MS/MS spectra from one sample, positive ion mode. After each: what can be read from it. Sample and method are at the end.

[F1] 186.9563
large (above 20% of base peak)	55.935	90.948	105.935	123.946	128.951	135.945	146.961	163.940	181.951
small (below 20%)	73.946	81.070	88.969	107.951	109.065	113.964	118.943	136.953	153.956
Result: Reads as inorganic or metal-containing ion. (p = 0.80). Retention 2.1 min.

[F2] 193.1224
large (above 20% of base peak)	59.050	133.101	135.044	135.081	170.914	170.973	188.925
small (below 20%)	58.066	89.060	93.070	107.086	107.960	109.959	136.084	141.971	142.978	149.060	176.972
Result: Ion C12H17O2+, likely [M+H]+ of C12H16O2; structure open. (p = 0.78). Retention 2.2 min.
Annotated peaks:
- 59.050 C3H7O+
- 93.070 C7H9+
- 107.086 C8H11+ (loss of C4H6O2)
- 133.101 C10H13+ (loss of C2H4O2)
- 135.044 C8H7O2+ (loss of C4H10)
- 135.081 C9H11O+ (loss of C3H6O)
- 149.060 C9H9O2+ (loss of C3H8)

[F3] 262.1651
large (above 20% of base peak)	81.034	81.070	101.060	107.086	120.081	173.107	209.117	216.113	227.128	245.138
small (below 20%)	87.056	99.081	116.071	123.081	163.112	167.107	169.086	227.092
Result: Composition C12H24NO5+; not identified further. A better scan would help confirm this. (p = 0.92). Retention 2.2 min.
Annotated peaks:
- 81.034 C5H5O+
- 81.070 C6H9+
- 99.081 C6H11O+
- 101.060 C5H9O2+
- 107.086 C8H11+
- 123.081 C8H11O+
- 163.112 C11H15O+ (loss of CH9NO4)
- 167.107 C10H15O2+ (loss of C2H9NO3)
- 169.086 C9H13O3+ (loss of C3H11NO2)
- 209.117 C12H17O3+ (loss of 2 H2O + NH3)
- 227.128 C12H19O4+ (loss of H2O + NH3)

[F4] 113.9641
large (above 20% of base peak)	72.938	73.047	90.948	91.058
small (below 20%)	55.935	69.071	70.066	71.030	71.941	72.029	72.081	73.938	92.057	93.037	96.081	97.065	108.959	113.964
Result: Reads as iron adduct ion (FeC2H4NO+). (p = 0.97). Retention 2.0 min.

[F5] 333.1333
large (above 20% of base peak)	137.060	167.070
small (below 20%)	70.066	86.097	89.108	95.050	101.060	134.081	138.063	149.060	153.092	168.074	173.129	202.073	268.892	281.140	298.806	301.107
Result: The ion at 167.070 would be the monomer if this is a proton-bound dimer. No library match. Formula: undetermined. Fragments with one fitting formula: 173.129 C8H17N2O2+, 101.060 C5H9O2+, 95.050 C6H7O+, 89.108 C4H13N2+, 86.097 C5H12N+. Retention 2.2 min.

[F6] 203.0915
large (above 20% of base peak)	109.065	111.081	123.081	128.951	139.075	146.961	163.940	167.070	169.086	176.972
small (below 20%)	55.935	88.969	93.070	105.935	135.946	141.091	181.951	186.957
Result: Tentative composition C9H15O5+. A better scan would help confirm this. Retention 2.1 min.

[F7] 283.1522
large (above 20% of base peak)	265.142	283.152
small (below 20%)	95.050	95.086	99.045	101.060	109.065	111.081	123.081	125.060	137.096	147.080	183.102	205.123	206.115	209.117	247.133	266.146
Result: Ion C13H24NaO5+, likely [M+Na]+ of C13H24O5; structure open. A better scan would help confirm this. (p = 0.76). Retention 2.3 min.
Annotated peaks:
- 95.050 C6H7O+
- 95.086 C7H11+
- 99.045 C5H7O2+
- 101.060 C5H9O2+
- 109.065 C7H9O+
- 111.081 C7H11O+
- 123.081 C8H11O+
- 125.060 C7H9O2+
- 137.096 C9H13O+
- 147.080 C10H11O+
- 183.102 C10H15O3+
- 205.123 C13H17O2+ (loss of H7NaO3)
- 209.117 C12H17O3+ (loss of CH7NaO2)
- 265.142 C13H22NaO4+ (loss of H2O)
- 283.152 C13H24NaO5+ (precursor)

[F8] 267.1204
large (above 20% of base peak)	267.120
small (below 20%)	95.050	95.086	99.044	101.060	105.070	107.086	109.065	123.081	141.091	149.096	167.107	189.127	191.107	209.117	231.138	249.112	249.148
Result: Ion C12H20NaO5+, likely [M+Na]+ of C12H20O5; structure open. (p = 0.84). Retention 2.3 min.
Annotated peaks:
- 95.050 C6H7O+
- 95.086 C7H11+
- 99.044 C5H7O2+
- 101.060 C5H9O2+
- 105.070 C8H9+
- 107.086 C8H11+
- 109.065 C7H9O+
- 123.081 C8H11O+
- 141.091 C8H13O2+
- 149.096 C10H13O+
- 167.107 C10H15O2+
- 191.107 C12H15O2+ (loss of H5NaO3)
- 209.117 C12H17O3+ (loss of H3NaO2)
- 267.120 C12H20NaO5+ (precursor)

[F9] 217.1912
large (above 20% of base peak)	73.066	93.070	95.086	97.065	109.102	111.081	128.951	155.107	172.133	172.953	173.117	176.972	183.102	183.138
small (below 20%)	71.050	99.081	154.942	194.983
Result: Tentative composition C11H25N2O2+. This ion alone may not settle the call. Some main peaks are unassigned, so the spectrum may be mixed. Retention 2.3 min.

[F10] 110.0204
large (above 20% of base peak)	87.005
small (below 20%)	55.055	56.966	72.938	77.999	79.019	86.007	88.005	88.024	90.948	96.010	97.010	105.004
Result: Reads as magnesium adduct ion (MgC2H4N3O+). A better scan would help confirm this. (p = 0.89). Retention 2.1 min.

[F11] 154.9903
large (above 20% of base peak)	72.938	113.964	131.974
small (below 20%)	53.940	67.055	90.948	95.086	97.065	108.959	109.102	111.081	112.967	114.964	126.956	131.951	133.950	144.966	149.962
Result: Reads as inorganic or metal-containing ion. (p = 0.80). Retention 2.1 min.

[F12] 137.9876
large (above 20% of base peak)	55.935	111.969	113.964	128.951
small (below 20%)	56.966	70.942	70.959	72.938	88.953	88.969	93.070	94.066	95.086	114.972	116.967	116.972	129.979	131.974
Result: Reads as inorganic or metal-containing ion. (p = 0.80). Retention 2.3 min.

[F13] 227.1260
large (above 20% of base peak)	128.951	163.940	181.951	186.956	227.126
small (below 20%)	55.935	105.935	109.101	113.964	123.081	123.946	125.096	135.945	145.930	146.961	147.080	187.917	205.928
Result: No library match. Formula: undetermined. Fragments with one fitting formula: 125.096 C8H13O+. Retention 2.0 min.

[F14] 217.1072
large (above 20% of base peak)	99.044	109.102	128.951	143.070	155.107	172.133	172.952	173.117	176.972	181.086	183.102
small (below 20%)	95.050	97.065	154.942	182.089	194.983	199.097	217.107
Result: Ion C10H17O5+, likely [M+H]+ of C10H16O5; structure open. (p = 0.76). Retention 2.2 min.
Annotated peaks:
- 95.050 C6H7O+
- 97.065 C6H9O+
- 99.044 C5H7O2+
- 109.102 C8H13+
- 143.070 C7H11O3+ (loss of C3H6O2)
- 155.107 C9H15O2+ (loss of CH2O3)
- 173.117 C9H17O3+ (loss of CO2)
- 181.086 C10H13O3+ (loss of 2 H2O)
- 199.097 C10H15O4+ (loss of H2O)
- 217.107 C10H17O5+ (precursor)

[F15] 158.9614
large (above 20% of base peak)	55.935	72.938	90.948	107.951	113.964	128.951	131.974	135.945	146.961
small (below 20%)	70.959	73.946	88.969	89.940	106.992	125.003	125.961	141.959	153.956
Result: Reads as inorganic or metal-containing ion. (p = 0.80). Retention 2.0 min.

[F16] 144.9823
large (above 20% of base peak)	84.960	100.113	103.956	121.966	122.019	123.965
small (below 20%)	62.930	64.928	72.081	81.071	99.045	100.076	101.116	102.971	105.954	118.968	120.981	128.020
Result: Reads as inorganic or metal-containing ion. (p = 0.80). Retention 2.2 min.

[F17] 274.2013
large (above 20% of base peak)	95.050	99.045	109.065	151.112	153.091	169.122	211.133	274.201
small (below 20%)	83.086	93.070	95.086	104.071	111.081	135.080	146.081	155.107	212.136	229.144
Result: Tentative composition C14H28NO4+. (p = 0.72). Retention 2.3 min.
Annotated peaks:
- 83.086 C6H11+
- 93.070 C7H9+
- 95.050 C6H7O+
- 95.086 C7H11+
- 99.045 C5H7O2+
- 109.065 C7H9O+
- 111.081 C7H11O+
- 135.080 C9H11O+
- 155.107 C9H15O2+
- 169.122 C10H17O2+
- 211.133 C12H19O3+ (loss of C2H9NO)
- 229.144 C12H21O4+ (loss of C2H7N)
- 274.201 C14H28NO4+ (precursor)

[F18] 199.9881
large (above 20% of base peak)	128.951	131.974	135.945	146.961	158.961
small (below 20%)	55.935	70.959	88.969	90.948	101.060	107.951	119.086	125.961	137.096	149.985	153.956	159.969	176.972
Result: Reads as inorganic or metal-containing ion. (p = 0.80). Retention 2.4 min.

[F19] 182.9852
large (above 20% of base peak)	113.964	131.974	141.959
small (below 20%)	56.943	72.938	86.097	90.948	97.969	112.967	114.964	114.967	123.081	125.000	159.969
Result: Reads as inorganic or metal-containing ion. (p = 0.80). Retention 2.2 min.

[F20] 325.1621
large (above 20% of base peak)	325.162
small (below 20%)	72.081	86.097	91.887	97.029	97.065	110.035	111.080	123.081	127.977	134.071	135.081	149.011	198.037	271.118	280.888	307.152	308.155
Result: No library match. Formula candidates: C13H21N6O4+ (score 0.52, explains 58%). If right, neutral C13H20N6O4, [M+H]+. Assuming C13H21N6O4+: assigned ions: 307.152 C13H19N6O3+, 135.081 C9H11O+, 123.081 C8H11O+, 111.080 C7H11O+, 110.035 C4H4N3O+, 97.065 C6H9O+, 97.029 C5H5O2+, 86.097 C5H12N+, 72.081 C4H10N+. Precursor loses H2O to 307.152. Retention 2.3 min.

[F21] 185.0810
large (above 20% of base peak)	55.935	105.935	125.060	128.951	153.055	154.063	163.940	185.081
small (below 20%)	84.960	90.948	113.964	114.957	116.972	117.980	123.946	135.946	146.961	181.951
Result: Tentative composition C9H13O4+. A better scan would help confirm this. Some main peaks are unassigned, so the spectrum may be mixed. Retention 2.1 min.

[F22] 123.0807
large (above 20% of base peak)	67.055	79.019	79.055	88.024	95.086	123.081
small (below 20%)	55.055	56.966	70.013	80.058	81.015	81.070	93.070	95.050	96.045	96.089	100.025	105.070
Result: Ion C8H11O+, likely [M+H]+ of C8H10O; structure open. (p = 0.86). Retention 2.2 min.
Annotated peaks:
- 55.055 C4H7+ (loss of C4H4O)
- 67.055 C5H7+ (loss of C3H4O)
- 79.019 C5H3O+ (loss of C3H8)
- 79.055 C6H7+ (loss of C2H4O)
- 81.070 C6H9+ (loss of C2H2O)
- 93.070 C7H9+ (loss of CH2O)
- 95.050 C6H7O+ (loss of C2H4)
- 95.086 C7H11+ (loss of CO)
- 105.070 C8H9+ (loss of H2O)
- 123.081 C8H11O+ (precursor)

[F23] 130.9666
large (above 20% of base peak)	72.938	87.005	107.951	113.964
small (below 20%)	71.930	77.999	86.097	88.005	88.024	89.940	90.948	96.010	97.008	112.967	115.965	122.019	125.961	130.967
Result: Reads as iron adduct ion (FeC2H5NO2+). (p = 0.97). Retention 2.2 min.

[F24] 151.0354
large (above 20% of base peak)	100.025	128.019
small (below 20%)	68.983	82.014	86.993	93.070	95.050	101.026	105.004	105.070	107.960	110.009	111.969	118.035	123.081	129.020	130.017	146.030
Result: Reads as magnesium adduct ion (MgC5H7N2O2+). (p = 0.79). Retention 2.1 min.

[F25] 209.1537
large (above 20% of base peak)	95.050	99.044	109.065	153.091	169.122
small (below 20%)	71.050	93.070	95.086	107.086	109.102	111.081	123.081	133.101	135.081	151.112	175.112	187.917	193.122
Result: Ion C13H21O2+, likely [M+H]+ of C13H20O2; structure open. (p = 0.80). Retention 2.3 min.
Annotated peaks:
- 71.050 C4H7O+
- 93.070 C7H9+
- 95.050 C6H7O+
- 99.044 C5H7O2+
- 109.065 C7H9O+
- 123.081 C8H11O+ (loss of C5H10O)
- 133.101 C10H13+ (loss of C3H8O2)
- 135.081 C9H11O+ (loss of C4H10O)
- 151.112 C10H15O+ (loss of C3H6O)
- 153.091 C9H13O2+ (loss of C4H8)
- 169.122 C10H17O2+ (loss of C3H4)

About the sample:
Organism or sample type: Homo sapiens
Instrument: Q Exactive
Study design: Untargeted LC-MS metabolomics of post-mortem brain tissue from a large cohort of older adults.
This injection: material: brain tissue
Study: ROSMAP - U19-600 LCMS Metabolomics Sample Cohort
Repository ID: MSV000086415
